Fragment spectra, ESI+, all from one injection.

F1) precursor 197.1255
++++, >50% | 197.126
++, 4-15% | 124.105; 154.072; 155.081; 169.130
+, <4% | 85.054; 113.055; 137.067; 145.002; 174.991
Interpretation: Precursor loses CO to 169.130. Formula: undetermined. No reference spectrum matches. Elutes at 35 s.

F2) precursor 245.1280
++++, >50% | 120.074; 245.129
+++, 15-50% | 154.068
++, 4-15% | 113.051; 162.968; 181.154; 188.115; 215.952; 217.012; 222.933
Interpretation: Composition C14H17N2O2+; not identified further. This scan alone may not settle the call. Some main peaks are unassigned, so the spectrum may be mixed. Elutes at 44 s.

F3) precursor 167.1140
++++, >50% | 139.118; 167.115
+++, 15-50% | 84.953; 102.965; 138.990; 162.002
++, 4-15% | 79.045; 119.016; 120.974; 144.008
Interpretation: Precursor loses CO to 139.118. Formula: undetermined. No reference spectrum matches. Elutes at 62 s.

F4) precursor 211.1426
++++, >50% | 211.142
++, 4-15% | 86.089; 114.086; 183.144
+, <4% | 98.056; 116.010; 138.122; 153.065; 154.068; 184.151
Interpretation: Ion formula probably C11H19N2O2+. Elutes at 82 s.

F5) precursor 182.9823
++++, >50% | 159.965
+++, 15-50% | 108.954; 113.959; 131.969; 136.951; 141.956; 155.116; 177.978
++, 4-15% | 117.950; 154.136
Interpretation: Likely inorganic or metal-containing ion. This scan alone may not settle the call. Confidence 0.77. Elutes at 87 s.

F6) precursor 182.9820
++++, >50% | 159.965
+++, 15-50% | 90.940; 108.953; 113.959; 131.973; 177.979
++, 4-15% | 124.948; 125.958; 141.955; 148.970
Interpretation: Likely inorganic or metal-containing ion. This scan alone may not settle the call. Confidence 0.73. Elutes at 60 s.

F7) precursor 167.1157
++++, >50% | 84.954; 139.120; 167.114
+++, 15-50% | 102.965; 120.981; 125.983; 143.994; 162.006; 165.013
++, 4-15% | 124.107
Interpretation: Precursor loses CO to 139.120. Formula: undetermined. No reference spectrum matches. Elutes at 93 s.

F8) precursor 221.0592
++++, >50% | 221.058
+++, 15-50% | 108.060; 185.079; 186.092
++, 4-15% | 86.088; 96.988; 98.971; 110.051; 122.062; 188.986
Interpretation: Composition C10H10ClN4+; not identified further. This scan alone may not settle the call. Some main peaks are unassigned, so the spectrum may be mixed. Elutes at 52 s.

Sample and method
Mass spectrometer: maXis
Sample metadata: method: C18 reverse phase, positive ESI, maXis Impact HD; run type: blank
Title: HMP cultures full set
